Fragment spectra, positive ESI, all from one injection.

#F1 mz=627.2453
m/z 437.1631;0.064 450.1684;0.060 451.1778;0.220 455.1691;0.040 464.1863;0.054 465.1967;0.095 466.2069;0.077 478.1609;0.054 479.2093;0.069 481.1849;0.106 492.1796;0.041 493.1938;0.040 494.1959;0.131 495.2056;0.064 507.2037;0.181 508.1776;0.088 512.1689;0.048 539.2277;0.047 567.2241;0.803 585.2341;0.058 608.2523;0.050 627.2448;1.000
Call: Tentative composition C34H35N4O8+. Confidence 0.65. Collision energy 27.5.
Peak assignments: 627.2448 = precursor; 585.2341 = C32H33N4O7+; 567.2241 = C32H31N4O6+; 508.1776 = C31H26NO6+; 481.1849 = C25H27N3O7+•; 479.2093 = C29H27N4O3+; 478.1609 = C25H24N3O7+; 465.1967 = C33H25N2O+; 464.1863 = C30H26NO4+; 451.1778 = C27H23N4O3+
Structure candidates for C34H34N4O8 [M+H]+, most likely first: CC1=C(CCC(=O)O)c2cc3[nH]c(cc4nc(cc5cc(C)c(cc1n2)[nH]5)C(C)=C4CCC(=O)O)c(CC(=O)O)c3CCC(=O)O, p=21%; not listed, p=79%

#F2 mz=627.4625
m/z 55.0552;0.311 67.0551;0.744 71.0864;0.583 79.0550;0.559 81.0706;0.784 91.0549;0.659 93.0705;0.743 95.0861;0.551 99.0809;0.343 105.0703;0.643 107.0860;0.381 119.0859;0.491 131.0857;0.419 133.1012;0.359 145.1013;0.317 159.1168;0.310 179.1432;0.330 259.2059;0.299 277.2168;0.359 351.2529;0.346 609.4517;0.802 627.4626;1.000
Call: Tentative composition C39H63O6+. Collision energy 27.5.
Peak assignments: 627.4626 = precursor; 609.4517 = C39H61O5+; 351.2529 = C21H35O4+; 277.2168 = C18H29O2+; 259.2059 = C18H27O+; 179.1432 = C12H19O+; 159.1168 = C12H15+; 145.1013 = C11H13+; 133.1012 = C10H13+; 131.0857 = C10H11+; 119.0859 = C9H11+; 107.0860 = C8H11+; 105.0703 = C8H9+; 99.0809 = C6H11O+; 95.0861 = C7H11+; 93.0705 = C7H9+; 91.0549 = C7H7+; 81.0706 = C6H9+; 79.0550 = C6H7+; 71.0864 = C5H11+; 67.0551 = C5H7+; 55.0552 = C4H7+

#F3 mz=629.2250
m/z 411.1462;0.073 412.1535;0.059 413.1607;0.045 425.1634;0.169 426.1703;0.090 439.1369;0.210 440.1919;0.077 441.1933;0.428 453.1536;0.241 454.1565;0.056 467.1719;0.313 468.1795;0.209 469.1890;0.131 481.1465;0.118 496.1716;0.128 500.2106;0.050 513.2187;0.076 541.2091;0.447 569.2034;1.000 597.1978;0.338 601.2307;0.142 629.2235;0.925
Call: Tentative composition C33H33N4O9+. Confidence 0.59. Collision energy 27.5.
Peak assignments: 629.2235 = precursor; 601.2307 = C32H33N4O8+; 597.1978 = C32H29N4O8+; 569.2034 = C31H29N4O7+; 541.2091 = C30H29N4O6+; 496.1716 = C25H26N3O8+; 469.1890 = C27H25N4O4+; 467.1719 = C27H23N4O4+; 453.1536 = C23H23N3O7+•; 426.1703 = C27H24NO4+; 425.1634 = C27H23NO4+•; 411.1462 = C24H19N4O3+

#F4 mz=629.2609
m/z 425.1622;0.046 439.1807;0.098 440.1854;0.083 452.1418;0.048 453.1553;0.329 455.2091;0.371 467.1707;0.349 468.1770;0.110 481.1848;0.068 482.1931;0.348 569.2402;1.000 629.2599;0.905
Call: Tentative composition C34H37N4O8+. Confidence 0.56. Collision energy 27.5.
Peak assignments: 629.2599 = precursor; 569.2402 = C32H33N4O6+; 482.1931 = C25H28N3O7+; 467.1707 = C26H27O8+; 455.2091 = C27H27N4O3+; 439.1807 = C31H23N2O+; 425.1622 = C25H21N4O3+

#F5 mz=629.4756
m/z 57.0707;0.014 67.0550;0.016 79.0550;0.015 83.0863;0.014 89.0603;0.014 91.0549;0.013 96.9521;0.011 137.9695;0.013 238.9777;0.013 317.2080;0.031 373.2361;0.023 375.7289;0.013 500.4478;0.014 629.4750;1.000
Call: Tentative composition C37H66NaO6+. Confidence 0.70. Collision energy 27.5.
Peak assignments: 629.4750 = precursor; 373.2361 = C21H34NaO4+; 91.0549 = C7H7+; 83.0863 = C6H11+; 79.0550 = C6H7+; 67.0550 = C5H7+; 57.0707 = C4H9+

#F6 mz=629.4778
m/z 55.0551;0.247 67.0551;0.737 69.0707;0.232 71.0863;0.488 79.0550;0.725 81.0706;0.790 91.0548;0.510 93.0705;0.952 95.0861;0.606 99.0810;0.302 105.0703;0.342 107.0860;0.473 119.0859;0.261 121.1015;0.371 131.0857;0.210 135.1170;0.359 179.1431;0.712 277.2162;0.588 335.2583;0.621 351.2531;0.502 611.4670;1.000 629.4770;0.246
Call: Tentative composition C39H65O6+. Collision energy 27.5.
Peak assignments: 629.4770 = precursor; 611.4670 = C39H63O5+; 351.2531 = C21H35O4+; 335.2583 = C21H35O3+; 277.2162 = C18H29O2+; 179.1431 = C12H19O+; 135.1170 = C10H15+; 131.0857 = C10H11+; 121.1015 = C9H13+; 119.0859 = C9H11+; 107.0860 = C8H11+; 105.0703 = C8H9+; 99.0810 = C6H11O+; 95.0861 = C7H11+; 93.0705 = C7H9+; 91.0548 = C7H7+; 81.0706 = C6H9+; 79.0550 = C6H7+; 71.0863 = C5H11+; 69.0707 = C5H9+; 67.0551 = C5H7+; 55.0551 = C4H7+

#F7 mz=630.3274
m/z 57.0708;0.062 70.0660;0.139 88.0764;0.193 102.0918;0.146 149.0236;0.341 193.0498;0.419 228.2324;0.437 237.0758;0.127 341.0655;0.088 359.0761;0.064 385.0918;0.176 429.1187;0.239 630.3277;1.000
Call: Tentative formulas, best first: C34H48NO10+ 0.89. Under C34H48NO10+: assigned ions: 429.1187 C22H21O9+, 385.0918 C20H17O8+, 359.0761 C18H15O8+, 341.0655 C18H13O7+, 237.0758 C12H13O5+, 228.2324 C14H30NO+, 193.0498 C10H9O4+, 149.0236 C8H5O3+, 102.0918 C5H12NO+, 88.0764 C4H10NO+, 70.0660 C4H8N+, 57.0708 C4H9+. Collision energy 27.5.

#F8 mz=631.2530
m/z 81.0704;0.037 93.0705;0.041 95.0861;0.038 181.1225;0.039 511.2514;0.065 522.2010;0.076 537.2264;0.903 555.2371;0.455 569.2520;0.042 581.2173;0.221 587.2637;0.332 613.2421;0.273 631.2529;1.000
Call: Neutral losses: CO2 to 587.2637. Tentative formulas, best first: C28H43N2O12S+ 0.40. Collision energy 27.5.

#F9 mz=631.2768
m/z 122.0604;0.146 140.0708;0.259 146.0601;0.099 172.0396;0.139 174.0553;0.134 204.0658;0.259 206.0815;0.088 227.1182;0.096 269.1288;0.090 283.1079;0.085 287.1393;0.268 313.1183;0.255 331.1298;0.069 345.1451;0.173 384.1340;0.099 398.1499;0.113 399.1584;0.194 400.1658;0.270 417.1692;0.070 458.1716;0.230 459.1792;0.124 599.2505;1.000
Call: [M+H]+ of C34H38N4O8; a weak lead is C=CC1=C(C)C(=Cc2[nH]c(C3c4[nH]c(CC5NC(=O)C(C)=C5CCO)c(C)c4C(=O)C3C(=O)OC)c(CCC(=O)O)c2C)NC1=O or something close to it. Likely class: Tetrapyrroles and derivatives. Confidence 0.51. Collision energy 27.5.
Peak assignments: 599.2505 = C33H35N4O7+; 459.1792 = C26H25N3O5+•; 458.1716 = C26H24N3O5+; 400.1658 = C24H22N3O3+; 399.1584 = C24H21N3O3+•; 398.1499 = C24H20N3O3+; 384.1340 = C23H18N3O3+; 345.1451 = C18H21N2O5+; 331.1298 = C17H19N2O5+; 313.1183 = C17H17N2O4+; 287.1393 = C16H19N2O3+; 283.1079 = C16H15N2O3+; 269.1288 = C16H17N2O2+; 227.1182 = C14H15N2O+; 206.0815 = C11H12NO3+; 204.0658 = C11H10NO3+; 174.0553 = C10H8NO2+; 172.0396 = C10H6NO2+; 146.0601 = C9H8NO+; 140.0708 = C7H10NO2+; 122.0604 = C7H8NO+
Structure candidates for C34H38N4O8 [M+H]+, most likely first: C=CC1=C(C)C(=Cc2[nH]c(C3c4[nH]c(CC5NC(=O)C(C)=C5CCO)c(C)c4C(=O)C3C(=O)OC)c(CCC(=O)O)c2C)NC1=O, p=38%; C=CC1=C(C)C(c2[nH]c(C3c4[nH]c(Cc5[nH]c(C=O)c(C)c5CCO)c(C)c4C(=O)C3C(=O)OC)c(CCC(=O)O)c2C)NC1=O, p=6%; not listed, p=56%

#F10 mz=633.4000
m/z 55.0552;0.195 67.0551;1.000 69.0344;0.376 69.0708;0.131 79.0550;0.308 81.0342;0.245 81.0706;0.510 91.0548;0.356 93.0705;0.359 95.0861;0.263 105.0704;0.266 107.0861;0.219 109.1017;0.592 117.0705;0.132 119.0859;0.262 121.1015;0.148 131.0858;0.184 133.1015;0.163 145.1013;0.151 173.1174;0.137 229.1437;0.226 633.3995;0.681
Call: Low-mass fragments fit 173.1174 C9H17O3+, 145.1013 C11H13+, 133.1015 C10H13+, 131.0858 C10H11+, 121.1015 C9H13+, 119.0859 C9H11+, 117.0705 C9H9+, 109.1017 C8H13+, 107.0861 C8H11+, 105.0704 C8H9+, 95.0861 C7H11+, 93.0705 C7H9+, 91.0548 C7H7+, 81.0342 C5H5O+. Possible markers: 91.0548 (benzyl or tropylium). Collision energy 27.5.

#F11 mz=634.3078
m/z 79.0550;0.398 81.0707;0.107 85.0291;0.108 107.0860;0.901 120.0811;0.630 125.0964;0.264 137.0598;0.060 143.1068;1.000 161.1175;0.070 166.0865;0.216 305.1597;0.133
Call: Tentative composition C29H48NO14+. Confidence 0.71. Collision energy 27.5.
Peak assignments: 305.1597 = C14H25O7+; 166.0865 = C9H12NO2+; 161.1175 = C8H17O3+; 143.1068 = C8H15O2+; 137.0598 = C8H9O2+; 125.0964 = C8H13O+; 107.0860 = C8H11+; 85.0291 = C4H5O2+; 81.0707 = C6H9+; 79.0550 = C6H7+

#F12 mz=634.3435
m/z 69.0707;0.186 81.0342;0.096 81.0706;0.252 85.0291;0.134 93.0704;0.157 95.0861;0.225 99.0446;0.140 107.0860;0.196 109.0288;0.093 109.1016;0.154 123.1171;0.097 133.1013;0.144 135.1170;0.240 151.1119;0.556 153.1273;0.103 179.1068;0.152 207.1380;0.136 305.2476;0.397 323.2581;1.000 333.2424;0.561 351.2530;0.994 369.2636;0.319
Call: Tentative composition C30H52NO13+. Confidence 0.59. Collision energy 27.5.
Peak assignments: 369.2636 = C21H37O5+; 351.2530 = C21H35O4+; 333.2424 = C21H33O3+; 323.2581 = C20H35O3+; 305.2476 = C20H33O2+; 207.1380 = C13H19O2+; 179.1068 = C11H15O2+; 153.1273 = C10H17O+; 151.1119 = C10H15O+; 135.1170 = C10H15+; 133.1013 = C10H13+; 123.1171 = C9H15+; 109.1016 = C8H13+; 109.0288 = C6H5O2+; 107.0860 = C8H11+; 99.0446 = C5H7O2+; 95.0861 = C7H11+; 93.0704 = C7H9+; 85.0291 = C4H5O2+; 81.0706 = C6H9+; 81.0342 = C5H5O+; 69.0707 = C5H9+

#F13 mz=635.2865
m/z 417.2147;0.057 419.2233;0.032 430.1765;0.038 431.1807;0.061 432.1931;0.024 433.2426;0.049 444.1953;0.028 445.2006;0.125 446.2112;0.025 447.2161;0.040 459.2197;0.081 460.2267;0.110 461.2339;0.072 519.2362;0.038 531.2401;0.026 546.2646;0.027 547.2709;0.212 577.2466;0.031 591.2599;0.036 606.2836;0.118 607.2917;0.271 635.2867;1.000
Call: Likely formula C37H38N4O6 ([M+H]+, ion C37H39N4O6+). Confidence 0.76. Collision energy 27.5.
Peak assignments: 635.2867 = precursor; 607.2917 = C36H39N4O5+; 606.2836 = C36H38N4O5+•; 591.2599 = C35H35N4O5+; 577.2466 = C34H33N4O5+; 547.2709 = C34H35N4O3+; 546.2646 = C36H36NO4+; 531.2401 = C33H31N4O3+; 519.2362 = C29H33N3O6+•; 459.2197 = C30H27N4O+; 447.2161 = C26H29N3O4+•; 432.1931 = C25H26N3O4+; 431.1807 = C34H23+; 430.1765 = C25H24N3O4+; 417.2147 = C21H29N4O5+

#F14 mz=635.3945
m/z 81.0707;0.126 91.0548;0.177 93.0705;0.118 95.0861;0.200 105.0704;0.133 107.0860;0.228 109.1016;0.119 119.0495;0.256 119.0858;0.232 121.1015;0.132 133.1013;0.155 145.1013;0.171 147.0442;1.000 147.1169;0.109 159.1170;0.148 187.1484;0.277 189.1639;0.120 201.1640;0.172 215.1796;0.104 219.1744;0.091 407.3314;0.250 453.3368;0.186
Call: [M+H]+ of C39H54O7; a weak lead is 3-O-Coumaroylarjunolic acid, CC1(C)CCC2(C(=O)O)CCC3(C)C(=CCC4C5(C)CC(O)C(OC(=O)C=Cc6ccc(O)cc6)C(C)(CO)C5CCC43C)C2C1 or something close to it. Likely class: Prenol lipids. Confidence 0.51. Collision energy 27.5.
Peak assignments: 453.3368 = C30H45O3+; 407.3314 = C29H43O+; 219.1744 = C15H23O+; 215.1796 = C16H23+; 201.1640 = C15H21+; 189.1639 = C14H21+; 187.1484 = C14H19+; 159.1170 = C12H15+; 147.1169 = C11H15+; 147.0442 = C9H7O2+; 145.1013 = C11H13+; 133.1013 = C10H13+; 121.1015 = C9H13+; 119.0858 = C9H11+; 119.0495 = C8H7O+; 109.1016 = C8H13+; 107.0860 = C8H11+; 105.0704 = C8H9+; 95.0861 = C7H11+; 93.0705 = C7H9+; 91.0548 = C7H7+; 81.0707 = C6H9+
Structure candidates for C39H54O7 [M+H]+, most likely first: 3-O-trans-p-coumaroyltormentic acid, CC1CCC2(C(=O)O)CCC3(C)C(=CCC4C5(C)CC(O)C(OC(=O)C=Cc6ccc(O)cc6)C(C)(C)C5CCC43C)C2C1(C)O, p=17%; 3-O-Coumaroylarjunolic acid, CC1(C)CCC2(C(=O)O)CCC3(C)C(=CCC4C5(C)CC(O)C(OC(=O)C=Cc6ccc(O)cc6)C(C)(CO)C5CCC43C)C2C1, p=4%; CC1(C)CCC2(C(=O)O)CCC3(C)C(=CCC4C5(C)CC(O)C(O)C(C)(COC(=O)C=Cc6ccc(O)cc6)C5CCC43C)C2C1, p=4%; 3-O-Coumaroylasiatic acid, CC1CCC2(C(=O)O)CCC3(C)C(=CCC4C5(C)CC(O)C(OC(=O)C=Cc6ccc(O)cc6)C(C)(CO)C5CCC43C)C2C1C, p=3%; not listed, p=72%

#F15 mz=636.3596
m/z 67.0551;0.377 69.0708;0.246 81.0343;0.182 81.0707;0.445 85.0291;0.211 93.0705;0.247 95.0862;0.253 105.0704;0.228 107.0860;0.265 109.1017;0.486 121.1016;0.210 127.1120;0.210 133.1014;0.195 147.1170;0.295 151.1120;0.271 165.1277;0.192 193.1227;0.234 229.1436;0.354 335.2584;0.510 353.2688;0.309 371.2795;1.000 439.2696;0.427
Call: Likely formula C30H50O13 ([M+NH4]+, ion C30H54NO13+). Confidence 0.85. Collision energy 27.5.
Peak assignments: 439.2696 = C24H39O7+; 371.2795 = C21H39O5+; 353.2688 = C21H37O4+; 335.2584 = C21H35O3+; 229.1436 = C12H21O4+; 193.1227 = C12H17O2+; 165.1277 = C11H17O+; 151.1120 = C10H15O+; 147.1170 = C11H15+; 133.1014 = C10H13+; 127.1120 = C8H15O+; 121.1016 = C9H13+; 109.1017 = C8H13+; 107.0860 = C8H11+; 105.0704 = C8H9+; 95.0862 = C7H11+; 93.0705 = C7H9+; 85.0291 = C4H5O2+; 81.0707 = C6H9+; 81.0343 = C5H5O+; 69.0708 = C5H9+; 67.0551 = C5H7+

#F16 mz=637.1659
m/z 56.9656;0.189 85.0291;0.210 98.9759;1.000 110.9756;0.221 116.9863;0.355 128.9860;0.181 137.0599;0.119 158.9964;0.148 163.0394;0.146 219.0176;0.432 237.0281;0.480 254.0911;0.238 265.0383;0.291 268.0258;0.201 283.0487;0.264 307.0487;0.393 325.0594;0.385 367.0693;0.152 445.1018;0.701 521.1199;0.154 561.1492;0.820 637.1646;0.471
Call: Low-mass fragments fit 85.0291 C4H5O2+. Collision energy 27.5.

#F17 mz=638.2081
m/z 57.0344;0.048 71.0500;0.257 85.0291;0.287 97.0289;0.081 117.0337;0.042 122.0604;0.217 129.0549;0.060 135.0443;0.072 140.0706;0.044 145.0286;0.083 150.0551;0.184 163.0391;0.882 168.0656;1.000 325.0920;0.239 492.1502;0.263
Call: Likely formula C29H35NO15 ([M+H]+, ion C29H36NO15+). Confidence 0.87. Collision energy 27.5.
Peak assignments: 492.1502 = C23H26NO11+; 325.0920 = C15H17O8+; 168.0656 = C8H10NO3+; 163.0391 = C9H7O3+; 150.0551 = C8H8NO2+; 145.0286 = C9H5O2+; 140.0706 = C7H10NO2+; 135.0443 = C8H7O2+; 129.0549 = C6H9O3+; 122.0604 = C7H8NO+; 117.0337 = C8H5O+; 97.0289 = C5H5O2+; 85.0291 = C4H5O2+; 71.0500 = C4H7O+; 57.0344 = C3H5O+

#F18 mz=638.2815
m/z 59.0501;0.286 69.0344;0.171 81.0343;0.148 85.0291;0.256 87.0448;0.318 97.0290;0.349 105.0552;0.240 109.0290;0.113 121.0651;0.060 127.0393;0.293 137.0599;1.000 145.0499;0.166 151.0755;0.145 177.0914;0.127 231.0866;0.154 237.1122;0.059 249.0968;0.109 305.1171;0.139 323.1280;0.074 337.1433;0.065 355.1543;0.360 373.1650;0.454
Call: Tentative composition C31H44NO13+. Confidence 0.59. Collision energy 27.5.
Peak assignments: 373.1650 = C21H25O6+; 355.1543 = C21H23O5+; 337.1433 = C21H21O4+; 323.1280 = C20H19O4+; 305.1171 = C20H17O3+; 249.0968 = C10H17O7+; 237.1122 = C13H17O4+; 231.0866 = C10H15O6+; 177.0914 = C11H13O2+; 151.0755 = C9H11O2+; 145.0499 = C6H9O4+; 137.0599 = C8H9O2+; 127.0393 = C6H7O3+; 121.0651 = C8H9O+; 109.0290 = C6H5O2+; 105.0552 = C4H9O3+; 97.0290 = C5H5O2+; 87.0448 = C4H7O2+; 85.0291 = C4H5O2+; 81.0343 = C5H5O+; 69.0344 = C4H5O+; 59.0501 = C3H7O+

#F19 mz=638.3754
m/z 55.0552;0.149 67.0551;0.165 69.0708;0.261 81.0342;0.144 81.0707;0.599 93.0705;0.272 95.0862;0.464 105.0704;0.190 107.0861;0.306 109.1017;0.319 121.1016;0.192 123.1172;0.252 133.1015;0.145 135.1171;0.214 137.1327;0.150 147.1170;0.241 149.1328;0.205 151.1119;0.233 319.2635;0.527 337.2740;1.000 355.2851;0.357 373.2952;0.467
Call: Likely formula C30H52O13 ([M+NH4]+, ion C30H56NO13+). Confidence 0.73. Collision energy 27.5.
Peak assignments: 373.2952 = C21H41O5+; 355.2851 = C21H39O4+; 337.2740 = C21H37O3+; 319.2635 = C21H35O2+; 151.1119 = C10H15O+; 149.1328 = C11H17+; 147.1170 = C11H15+; 137.1327 = C10H17+; 135.1171 = C10H15+; 133.1015 = C10H13+; 123.1172 = C9H15+; 121.1016 = C9H13+; 109.1017 = C8H13+; 107.0861 = C8H11+; 105.0704 = C8H9+; 95.0862 = C7H11+; 93.0705 = C7H9+; 81.0707 = C6H9+; 81.0342 = C5H5O+; 69.0708 = C5H9+; 67.0551 = C5H7+; 55.0552 = C4H7+

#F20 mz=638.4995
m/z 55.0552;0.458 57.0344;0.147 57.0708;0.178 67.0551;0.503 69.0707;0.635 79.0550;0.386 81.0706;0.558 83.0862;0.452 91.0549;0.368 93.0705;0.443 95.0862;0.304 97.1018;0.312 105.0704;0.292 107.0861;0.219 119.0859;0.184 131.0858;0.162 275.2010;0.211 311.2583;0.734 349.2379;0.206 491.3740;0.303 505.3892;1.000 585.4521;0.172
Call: Tentative composition C37H68NO7+. Collision energy 27.5.
Peak assignments: 585.4521 = C37H61O5+; 505.3892 = C31H53O5+; 491.3740 = C30H51O5+; 349.2379 = C21H33O4+; 311.2583 = C19H35O3+; 275.2010 = C18H27O2+; 131.0858 = C10H11+; 119.0859 = C9H11+; 107.0861 = C8H11+; 105.0704 = C8H9+; 97.1018 = C7H13+; 95.0862 = C7H11+; 93.0705 = C7H9+; 91.0549 = C7H7+; 83.0862 = C6H11+; 81.0706 = C6H9+; 79.0550 = C6H7+; 69.0707 = C5H9+; 67.0551 = C5H7+; 57.0708 = C4H9+; 57.0344 = C3H5O+; 55.0552 = C4H7+

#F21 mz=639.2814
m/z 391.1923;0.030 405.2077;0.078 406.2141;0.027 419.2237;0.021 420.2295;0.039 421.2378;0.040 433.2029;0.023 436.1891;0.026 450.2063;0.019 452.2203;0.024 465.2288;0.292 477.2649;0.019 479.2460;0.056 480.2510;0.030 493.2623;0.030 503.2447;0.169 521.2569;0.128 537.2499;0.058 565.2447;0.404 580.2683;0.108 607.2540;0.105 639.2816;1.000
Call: Tentative composition C36H39N4O7+. Confidence 0.61. Collision energy 27.5.
Peak assignments: 639.2816 = precursor; 580.2683 = C34H36N4O5+•; 565.2447 = C33H33N4O5+; 537.2499 = C32H33N4O4+; 521.2569 = C32H33N4O3+; 480.2510 = C27H34N3O5+; 479.2460 = C30H31N4O2+; 421.2378 = C27H33O4+; 420.2295 = C25H30N3O3+

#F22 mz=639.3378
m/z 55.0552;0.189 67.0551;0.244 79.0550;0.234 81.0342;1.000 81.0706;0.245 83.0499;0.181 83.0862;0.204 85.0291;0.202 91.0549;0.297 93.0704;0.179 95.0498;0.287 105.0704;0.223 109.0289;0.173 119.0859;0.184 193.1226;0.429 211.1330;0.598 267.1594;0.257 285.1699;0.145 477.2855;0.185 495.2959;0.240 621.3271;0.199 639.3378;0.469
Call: Tentative composition C33H51O12+. Confidence 0.81. Collision energy 27.5.
Peak assignments: 639.3378 = precursor; 621.3271 = C33H49O11+; 495.2959 = C27H43O8+; 477.2855 = C27H41O7+; 285.1699 = C15H25O5+; 267.1594 = C15H23O4+; 211.1330 = C12H19O3+; 193.1226 = C12H17O2+; 119.0859 = C9H11+; 109.0289 = C6H5O2+; 105.0704 = C8H9+; 95.0498 = C6H7O+; 93.0704 = C7H9+; 91.0549 = C7H7+; 85.0291 = C4H5O2+; 83.0862 = C6H11+; 83.0499 = C5H7O+; 81.0706 = C6H9+; 81.0342 = C5H5O+; 79.0550 = C6H7+; 67.0551 = C5H7+; 55.0552 = C4H7+

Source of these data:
Source given for the study: Forsythia viridissima
MS platform: Q Exactive
Study: Reference metabolome of Forsythia viridissima, several tissues, redundant spectra removed
